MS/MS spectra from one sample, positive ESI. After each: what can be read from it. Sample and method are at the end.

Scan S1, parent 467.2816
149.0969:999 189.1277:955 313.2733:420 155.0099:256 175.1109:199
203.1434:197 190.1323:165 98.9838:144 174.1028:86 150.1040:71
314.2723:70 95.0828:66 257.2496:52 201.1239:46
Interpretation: By mass alone: 174.1028 C10H12N3+, 149.0969 C10H13O+. Retention time: 429 s.

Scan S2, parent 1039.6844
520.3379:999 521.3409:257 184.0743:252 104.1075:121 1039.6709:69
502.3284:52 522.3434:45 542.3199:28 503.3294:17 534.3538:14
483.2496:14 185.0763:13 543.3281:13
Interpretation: Tentative composition C52H101N2O14P2+. Much of the strong signal is not assigned to this ion. Retention time: 399 s.

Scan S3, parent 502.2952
459.2485:999[C21H41NaO7P+ (C2H5N lost)] 337.2723:727[C19H38NaO3+] 339.2904:479[C21H39O3+] 460.2505:351 499.3692:335
500.3515:305 195.0055:266 441.2393:186[C21H39NaO6P+ (C2H7NO lost)] 340.2842:183[C18H39NNaO3+] 338.2731:181
202.0185:152 120.9629:132 176.9897:101 415.3192:101
Interpretation: Probably LPE 18:1, C23H46NO7P, as [M+Na]+. Retention time: 441 s.

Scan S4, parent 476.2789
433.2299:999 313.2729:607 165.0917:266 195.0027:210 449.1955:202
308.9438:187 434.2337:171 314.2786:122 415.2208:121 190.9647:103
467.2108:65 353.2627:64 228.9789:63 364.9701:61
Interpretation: A weak lead: LPE 16:0, C21H44NO7P, [M+Na]+. Retention time: 420 s.

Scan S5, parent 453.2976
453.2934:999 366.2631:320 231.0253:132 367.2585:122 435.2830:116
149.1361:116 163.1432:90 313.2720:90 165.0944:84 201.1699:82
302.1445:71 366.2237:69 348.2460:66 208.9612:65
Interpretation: Composition C22H42N2NaO6+; not identified further. Another ion of the same compound would help confirm this. Retention time: 433 s.

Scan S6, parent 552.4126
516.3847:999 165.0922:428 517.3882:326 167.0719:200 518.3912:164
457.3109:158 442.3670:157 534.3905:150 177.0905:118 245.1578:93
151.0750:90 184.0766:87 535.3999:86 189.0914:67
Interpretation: By mass alone: 165.0922 C10H13O2+. Retention time: 397 s.

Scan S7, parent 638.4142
134.0607:999[C8H8NO+] 152.0723:737 638.4097:107[C38H56NO7+ (precursor)] 153.0738:90 135.0656:86
159.1181:78[C12H15+] 602.0354:68 461.2057:41 337.1096:41[C20H17O5+] 205.1564:40
131.0462:37 116.0779:36 473.1867:36 145.0994:34
Interpretation: Tentative composition C38H56NO7+. This scan alone may not settle the call. Retention time: 394 s.

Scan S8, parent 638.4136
134.0612:999[C8H8NO+] 152.0706:692[C8H10NO2+] 135.0623:106 469.3306:65 636.4136:59
205.1613:57 187.1483:52[C14H19+] 635.3803:46 175.1500:44 153.0752:43
199.1467:42 602.0233:40 213.1346:39 423.3223:36
Interpretation: Tentative composition C38H56NO7+. This scan alone may not settle the call. Retention time: 437 s.
Structure candidates for C38H55NO7 [M+H]+, most likely first: CNc1ccccc1C(=O)OC1CC2(C)C(O)CC3(C)C4(C)CCC5C(C)(CO)C(O)CCC5(C)C4CC4OC43C2CC1(C)C=O: 0.11; CNc1ccccc1C(=O)OC1CC2(C)C(O)CC3(C)C(C(=O)CC4C5(C)CCC(O)C(C)(CO)C5CCC43C)C2CC1(C)C=O: 0.09; none of these: 0.80

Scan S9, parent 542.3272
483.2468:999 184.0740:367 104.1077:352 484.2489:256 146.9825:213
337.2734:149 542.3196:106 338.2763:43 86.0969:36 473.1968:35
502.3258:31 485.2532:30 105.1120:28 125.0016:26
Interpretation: Composition C26H50NNaO7P+; not identified further. Retention time: 398 s.

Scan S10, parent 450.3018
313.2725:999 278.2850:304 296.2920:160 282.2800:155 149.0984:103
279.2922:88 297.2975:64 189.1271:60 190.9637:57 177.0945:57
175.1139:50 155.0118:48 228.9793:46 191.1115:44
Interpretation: Tentative composition C22H45NO6P+. This scan alone may not settle the call. Retention time: 418 s.

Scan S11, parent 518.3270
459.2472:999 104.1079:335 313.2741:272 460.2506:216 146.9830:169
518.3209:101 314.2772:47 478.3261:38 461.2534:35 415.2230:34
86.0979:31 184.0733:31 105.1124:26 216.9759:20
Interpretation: Composition C24H50NNaO7P+; not identified further. This scan alone may not settle the call. Retention time: 424 s.

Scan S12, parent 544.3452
184.0741:999[C5H15NO4P+] 104.1075:190[C5H14NO+] 483.2466:115 544.3373:91[C28H51NO7P+ (precursor)] 185.0766:63
125.0009:49[C2H6O4P+] 484.2512:33 146.9828:29 526.3279:27 86.0974:26
258.1104:22 337.2738:16 105.1107:13 527.3328:11
Interpretation: Probably LPC 20:4, C28H50NO7P, as [M+H]+. Retention time: 400 s.

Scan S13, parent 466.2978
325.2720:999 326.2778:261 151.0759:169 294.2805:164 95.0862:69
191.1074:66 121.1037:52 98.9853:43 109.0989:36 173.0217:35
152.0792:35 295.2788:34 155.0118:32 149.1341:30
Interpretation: Composition C22H45NO7P+; not identified further. Retention time: 408 s.

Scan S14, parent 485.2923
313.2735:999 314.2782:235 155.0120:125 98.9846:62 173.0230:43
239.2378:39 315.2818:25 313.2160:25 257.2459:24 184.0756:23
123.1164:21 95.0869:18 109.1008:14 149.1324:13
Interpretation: Composition C22H46O9P+; not identified further. Another ion of the same compound would help confirm this. Retention time: 427 s.

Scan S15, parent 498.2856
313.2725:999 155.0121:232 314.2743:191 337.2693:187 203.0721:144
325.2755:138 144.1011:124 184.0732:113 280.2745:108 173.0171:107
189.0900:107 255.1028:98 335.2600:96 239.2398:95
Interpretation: Tentative composition C22H45NO9P+. This scan alone may not settle the call. Retention time: 404 s.

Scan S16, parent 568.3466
184.0742:999[C5H15NO4P+] 104.1083:195[C5H14NO+] 507.2476:146 568.3391:86[C30H51NO7P+ (precursor)] 185.0781:64
508.2501:42 146.9828:41 125.0003:38 550.3289:28 86.0978:16
258.1100:15 551.3323:11 361.2759:10 509.2538:10
Interpretation: Probably LPC 22:6, C30H50NO7P, as [M+H]+. This scan alone may not settle the call. Retention time: 400 s.

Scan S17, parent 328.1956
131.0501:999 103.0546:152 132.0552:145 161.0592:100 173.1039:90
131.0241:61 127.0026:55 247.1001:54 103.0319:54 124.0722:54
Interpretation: By mass alone: 173.1039 C6H13N4O2+, 127.0026 C5H3O4+, 103.0546 C8H7+. Retention time: 401 s.

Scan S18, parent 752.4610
308.0914:999[C10H18N3O6S+] 179.0496:457 165.0926:304[C10H13O2+] 233.0603:175 309.0951:173
162.0224:111[C5H8NO3S+] 427.3519:71 310.0837:54[C16H12N3O4+] 291.0595:30 180.0502:26
339.2866:26 234.0620:23 166.0915:23 428.3569:21
Interpretation: Ion C39H66N3O9S+, likely [M+H]+ of C39H65N3O9S; structure open. Retention time: 438 s.

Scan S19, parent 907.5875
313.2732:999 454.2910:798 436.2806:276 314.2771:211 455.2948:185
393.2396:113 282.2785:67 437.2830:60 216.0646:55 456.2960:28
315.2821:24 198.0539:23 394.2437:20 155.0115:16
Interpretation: Composition C42H89N2O14P2+; not identified further. Retention time: 419 s.

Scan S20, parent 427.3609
149.0965:999[C10H13O+] 189.1288:673[C13H17O+] 175.1485:503[C13H19+] 205.1599:499[C14H21O+] 189.1654:458[C14H21+]
201.1669:402 145.1033:384 159.1169:360[C12H15+] 187.1480:353[C14H19+] 147.1196:339
109.1034:330 177.1640:312[C13H21+] 161.1331:289[C12H17+] 215.1794:273[C16H23+]
Interpretation: Ion C29H47O2+, likely [M+H]+ of C29H46O2; structure open. Retention time: 444 s.

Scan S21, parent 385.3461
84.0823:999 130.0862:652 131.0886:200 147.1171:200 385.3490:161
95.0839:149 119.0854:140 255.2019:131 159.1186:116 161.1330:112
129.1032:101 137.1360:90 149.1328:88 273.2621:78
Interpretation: Tentative composition C22H45N2O3+. This scan alone may not settle the call. Retention time: 412 s.

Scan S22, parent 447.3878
149.0975:999[C10H13O+] 189.1286:650[C13H17O+] 150.1016:139 190.1295:136 203.1446:122[C14H19O+]
175.1133:121[C12H15O+] 121.1025:87[C9H13+] 176.1151:67 174.1047:47 204.1453:40
163.1097:34 187.1467:34 188.1228:27 135.0819:26
Interpretation: Tentative composition C29H51O3+. Another ion of the same compound would help confirm this. Retention time: 427 s.

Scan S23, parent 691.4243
257.1527:999[C15H22NaO2+] 357.2038:592[C20H30NaO4+] 358.2058:177 258.1544:153 275.1611:93
123.0424:62[C5H8NaO2+] 217.1615:60 189.1674:47 359.2111:31 235.1723:30
133.1017:24 298.1726:23 184.0726:20 175.1569:17
Interpretation: Tentative composition C40H60NaO8+. Class: Prenol lipids. Retention time: 430 s.

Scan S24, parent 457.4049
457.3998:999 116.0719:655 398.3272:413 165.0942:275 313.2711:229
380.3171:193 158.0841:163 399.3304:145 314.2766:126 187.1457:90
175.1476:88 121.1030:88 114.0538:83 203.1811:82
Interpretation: No confident match or formula. Retention time: 424 s.

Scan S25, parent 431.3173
145.0620:999[C5H9N2O3+] 149.0976:767[C10H13O+] 106.0514:455 280.2642:425[C18H34NO+] 189.1290:395[C13H17O+]
251.2403:328 116.0363:290 233.2282:258[C17H29+] 163.0706:189 149.1352:173
150.1010:122 107.0865:100[C8H11+] 326.2697:99[C19H36NO3+] 190.1334:96
Interpretation: Tentative composition C22H43N2O6+. This scan alone may not settle the call. Retention time: 431 s.
Structure candidates for C22H42N2O6 [M+H]+, most likely first: N-3-hydroxy-13-methyl-hexadecanoyl glycyl-serine, CC(C)CCCCCCCCCCCC(O)CC(=O)NCC(=O)NC(CO)C(=O)O: 0.19; CCCCCCCCCCCCCCC(O)CC(=O)NCC(=O)NC(CO)C(=O)O (in silico): 0.03; none of these: 0.78

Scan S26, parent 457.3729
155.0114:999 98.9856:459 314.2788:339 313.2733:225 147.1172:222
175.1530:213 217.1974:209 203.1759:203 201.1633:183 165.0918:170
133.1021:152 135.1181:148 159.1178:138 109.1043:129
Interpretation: Tentative composition C30H49O3+. Retention time: 403 s.

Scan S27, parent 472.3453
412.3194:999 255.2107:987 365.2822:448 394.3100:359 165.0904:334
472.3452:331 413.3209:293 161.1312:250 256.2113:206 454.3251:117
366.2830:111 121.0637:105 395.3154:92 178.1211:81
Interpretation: Tentative composition C29H46NO4+. This scan alone may not settle the call. Retention time: 416 s.

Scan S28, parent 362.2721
362.2689:999[C22H36NO3+ (precursor)] 123.0445:389[C7H7O2+] 86.0964:174[C5H12N+] 337.2066:82 124.0505:75
125.0400:55 112.9884:49 149.0910:49 283.2910:49
Interpretation: Tentative composition C22H36NO3+. Retention time: 412 s.
Structure candidates for C22H35NO3 [M+H]+, most likely first: CCOc1cc(CN2CCCC3(CCCC3OC)C2)ccc1OC(C)C: 0.13; none of these: 0.87

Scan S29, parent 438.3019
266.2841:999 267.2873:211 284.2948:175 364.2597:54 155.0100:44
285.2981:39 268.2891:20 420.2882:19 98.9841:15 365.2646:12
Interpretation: Composition C21H45NO6P+; not identified further. Retention time: 442 s.

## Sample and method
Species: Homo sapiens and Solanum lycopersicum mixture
Instrument: maXis
Serum percent: 25
Extract: 70/30 methanol/water, SPE Oasis HLB
Material: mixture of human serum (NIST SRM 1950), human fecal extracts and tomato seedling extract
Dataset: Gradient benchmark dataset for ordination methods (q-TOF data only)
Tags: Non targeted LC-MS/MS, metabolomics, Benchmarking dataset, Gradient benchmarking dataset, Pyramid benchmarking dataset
